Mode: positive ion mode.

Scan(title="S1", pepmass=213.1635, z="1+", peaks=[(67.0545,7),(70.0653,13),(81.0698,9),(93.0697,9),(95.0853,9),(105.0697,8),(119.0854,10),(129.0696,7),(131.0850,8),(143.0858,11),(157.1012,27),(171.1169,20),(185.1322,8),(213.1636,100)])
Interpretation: Losses from the precursor: C2H4 to 185.1322, C3H6 to 171.1169, C4H8 to 157.1012. Small ions: 171.1169 C13H15+, 157.1012 C12H13+, 143.0858 C11H11+. No confident formula. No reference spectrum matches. tR 4.3 min.

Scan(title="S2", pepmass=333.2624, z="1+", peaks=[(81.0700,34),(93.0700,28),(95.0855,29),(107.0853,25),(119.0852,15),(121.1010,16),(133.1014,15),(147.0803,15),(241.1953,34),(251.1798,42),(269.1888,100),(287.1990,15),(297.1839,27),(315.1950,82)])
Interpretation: Small ions: 95.0855 C7H11+, 93.0700 C7H9+, 81.0700 C6H9+. No confident formula. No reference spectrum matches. tR 4.4 min.

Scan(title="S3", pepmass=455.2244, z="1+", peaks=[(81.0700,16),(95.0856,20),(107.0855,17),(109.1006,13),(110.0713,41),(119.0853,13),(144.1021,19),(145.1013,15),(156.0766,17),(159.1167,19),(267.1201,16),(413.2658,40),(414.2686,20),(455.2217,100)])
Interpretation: Small ions: 144.1021 C7H14NO2+, 110.0713 C5H8N3+, 95.0856 C7H11+. No confident formula. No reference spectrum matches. tR 4.4 min.

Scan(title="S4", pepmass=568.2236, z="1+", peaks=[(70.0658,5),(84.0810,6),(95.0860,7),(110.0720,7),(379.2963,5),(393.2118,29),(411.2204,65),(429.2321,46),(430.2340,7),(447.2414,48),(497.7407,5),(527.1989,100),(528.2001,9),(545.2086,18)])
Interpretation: Small ions: 95.0860 C7H11+, 84.0810 C5H10N+, 70.0658 C4H8N+. No confident formula. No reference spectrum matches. tR 4.3 min.

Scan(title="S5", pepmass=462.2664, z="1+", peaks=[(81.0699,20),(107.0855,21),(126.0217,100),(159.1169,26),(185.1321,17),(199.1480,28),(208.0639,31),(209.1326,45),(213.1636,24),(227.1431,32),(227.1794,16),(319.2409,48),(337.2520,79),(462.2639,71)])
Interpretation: Small ions: 159.1169 C12H15+, 107.0855 C8H11+, 81.0699 C6H9+. Tentative formulas, best first: C26H40NO4S+ 0.87. If right, neutral C26H39NO4S, [M+H]+. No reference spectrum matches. tR 4.4 min.

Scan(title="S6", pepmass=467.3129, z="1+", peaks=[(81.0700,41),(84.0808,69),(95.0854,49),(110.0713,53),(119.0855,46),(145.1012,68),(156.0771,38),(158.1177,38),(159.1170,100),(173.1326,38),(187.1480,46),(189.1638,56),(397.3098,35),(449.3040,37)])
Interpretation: Losses from the precursor: H2O to 449.3040. Small ions: 159.1170 C12H15+, 145.1012 C11H13+, 84.0808 C5H10N+. Tentative formulas, best first: C26H39N6O2+ 0.14. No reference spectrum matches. tR 4.3 min.

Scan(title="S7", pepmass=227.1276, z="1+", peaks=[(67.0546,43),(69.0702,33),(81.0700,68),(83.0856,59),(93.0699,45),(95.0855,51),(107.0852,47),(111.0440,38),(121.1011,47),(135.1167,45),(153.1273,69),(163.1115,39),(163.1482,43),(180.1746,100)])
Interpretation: Losses from the precursor: CH2O2 + H2O to 163.1115, C2H2O3 to 153.1273, C5H8O4 to 95.0855, C6H10O4 to 81.0700. Composition C12H19O4+; not identified further. Estimated probability 0.99. tR 4.3 min.

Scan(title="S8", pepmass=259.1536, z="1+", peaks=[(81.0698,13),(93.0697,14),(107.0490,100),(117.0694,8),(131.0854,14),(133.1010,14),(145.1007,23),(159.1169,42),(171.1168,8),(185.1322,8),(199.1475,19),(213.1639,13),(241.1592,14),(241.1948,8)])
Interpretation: Best ion formula, uncertain: C13H23O5+. Estimated probability 0.66. tR 4.4 min.
Ranked candidates for C13H22O5 [M+H]+: 0.13 COC1C=CC(OC)C(OC)CC(=O)OC(C)C1 | 0.87 something else

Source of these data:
Source: Mus musculus
MS platform: Q Exactive
Study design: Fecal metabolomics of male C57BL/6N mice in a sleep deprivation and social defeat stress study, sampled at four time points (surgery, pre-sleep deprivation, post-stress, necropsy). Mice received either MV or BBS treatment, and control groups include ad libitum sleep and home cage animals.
Time: pre sleep deprivation
Material: stool
Strain: C57BL/6N
Method: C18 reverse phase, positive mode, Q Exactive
Sleep: sleep deprivation
Extract: methanol-water (1:1)
Latitude and longitude as deposited: 42.06 N, 87.67 W
Treatment: MV
Title: ONR Primary - Stool
